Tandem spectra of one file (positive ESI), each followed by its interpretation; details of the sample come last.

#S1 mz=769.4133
strong (>30%): 245.1132 [C10H17N2O5+] 330.2024
medium (5-30%): 183.1491 [C10H19N2O+] 211.1440 [C11H19N2O2+] 212.1029 [C9H14N3O3+] 243.1340 246.1167 309.1558 394.2446 411.2233 413.2029 414.2062 422.2396 541.2979
Assignment: C34H57N8O12+; most likely C34H56N8O12 as [M+H]+. No structure assigned. This scan alone may not settle the call. RT = 169 s

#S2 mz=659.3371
strong (>30%): 245.1133
medium (5-30%): 129.1022 217.1336 [C13H17N2O+] 246.1166 268.1657 [C13H22N3O3+] 489.2339 [C24H33N4O7+]
weak (<5%): 120.0807 171.1128 229.1546 [C11H21N2O3+] 263.1391 387.2390 392.1807 [C19H26N3O6+]
Assignment: Likely CC(NC(=O)C(N)C(C)C)C(=O)N1CCCC1C(=O)NC(Cc1ccccc1)C(=O)N1CCCC1C(=O)NC(CCC(=O)O)C(=O)O or a close isomer (C32H46N6O9, [M+H]+). Class: Carboxylic acids and derivatives. RT = 169 s.
Possible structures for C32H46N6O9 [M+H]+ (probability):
CC(NC(=O)C(N)C(C)C)C(=O)N1CCCC1C(=O)NC(Cc1ccccc1)C(=O)N1CCCC1C(=O)NC(CCC(=O)O)C(=O)O, p=0.77
other, p=0.23

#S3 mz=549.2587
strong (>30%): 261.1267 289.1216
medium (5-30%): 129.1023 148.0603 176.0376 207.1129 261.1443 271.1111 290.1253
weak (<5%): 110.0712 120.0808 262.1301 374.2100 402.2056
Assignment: Candidate ion formulas, none certain: C23H41N4O9S+ 0.21. RT = 176 s

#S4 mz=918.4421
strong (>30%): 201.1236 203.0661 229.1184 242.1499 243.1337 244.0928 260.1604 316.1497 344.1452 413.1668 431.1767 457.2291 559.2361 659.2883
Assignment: Unknown. RT = 179 s

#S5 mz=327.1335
strong (>30%): 327.1339 [C18H19N2O4+ precursor]
medium (5-30%): 121.0648 [C8H9O+] 122.0964 [C8H12N+] 150.0913 [C9H12NO+] 164.1070 [C10H14NO+] 178.0498 [C9H8NO3+]
weak (<5%): 105.0699 [C8H9+] 121.0282 [C7H5O2+] 162.0550 [C9H8NO2+] 164.0705 [C9H10NO2+] 183.1491 197.0920 [C9H13N2O3+] 207.0764 [C10H11N2O3+] 229.1547
Assignment: Tentative composition C18H19N2O4+. RT = 181 s

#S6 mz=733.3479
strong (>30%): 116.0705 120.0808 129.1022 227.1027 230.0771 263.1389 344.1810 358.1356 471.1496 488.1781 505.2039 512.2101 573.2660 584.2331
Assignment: Fragments with one fitting formula: 116.0705 C5H10NO2+. RT = 189 s

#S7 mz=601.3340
strong (>30%): 183.1492 [C10H19N2O+] 211.1440 [C11H19N2O2+] 300.1917 [C14H26N3O4+]
medium (5-30%): 116.0706 [C5H10NO2+] 120.0807 127.0866 [C6H11N2O+] 129.1022 155.0815 [C7H11N2O2+] 169.1335 [C9H17N2O+] 203.1391 [C9H19N2O3+] 284.1394 [C16H18N3O2+] 302.1498 [C16H20N3O3+] 371.2079 484.2915 [C26H38N5O4+]
Assignment: C30H45N6O7+; most likely C30H44N6O7 as [M+H]+. No structure assigned. This scan alone may not settle the call. RT = 196 s

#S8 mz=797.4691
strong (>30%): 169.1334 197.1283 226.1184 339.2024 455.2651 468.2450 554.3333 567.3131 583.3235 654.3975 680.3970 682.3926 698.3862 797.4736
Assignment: No annotation. RT = 213 s

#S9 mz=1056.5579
strong (>30%): 284.1241 369.2131 397.2080 496.2768 625.3192 843.4449
medium (5-30%): 155.0814 [C7H11N2O2+] 214.1183 [C9H16N3O3+] 468.2806 610.3199 709.3874 712.3533 825.4358 844.4482
Assignment: C46H78N11O17+; most likely C46H77N11O17 as [M+H]+. No structure assigned. RT = 213 s

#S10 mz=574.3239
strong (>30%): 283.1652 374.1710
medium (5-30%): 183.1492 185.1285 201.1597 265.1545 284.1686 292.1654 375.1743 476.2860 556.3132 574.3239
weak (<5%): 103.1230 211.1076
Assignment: Mass differences fit H2O to 556.3132. RT = 254 s

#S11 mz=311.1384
strong (>30%): 311.1389 [C18H19N2O3+ precursor]
medium (5-30%): 105.0699 [C8H9+] 134.0964 [C9H12N+] 148.0757 [C9H10NO+] 162.0549 [C9H8NO2+] 178.0499 [C9H8NO3+]
weak (<5%): 121.0284 [C7H5O2+] 123.0417 123.0805 [C8H11O+] 134.0600 [C8H8NO+] 163.1231 [C10H15N2+] 191.1176 [C11H15N2O+] 192.1019 [C11H14NO2+] 281.1282 [C17H17N2O2+]
Assignment: C18H19N2O3+; most likely C18H18N2O3 as [M+H]+. No structure assigned. RT = 380 s.
Possible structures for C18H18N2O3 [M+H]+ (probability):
7-Methoxycyclopeptin, COc1ccc2c(c1)C(=O)N(C)C(Cc1ccccc1)C(=O)N2, p=0.14
other, p=0.86

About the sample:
Organism or sample type: Streptomyces sp.
Acquired on: Q Exactive
Method: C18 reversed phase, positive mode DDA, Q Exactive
Medium: ISP-2 agar
Time: 14 days
Extract: methanol
Material: culture extract
Dataset: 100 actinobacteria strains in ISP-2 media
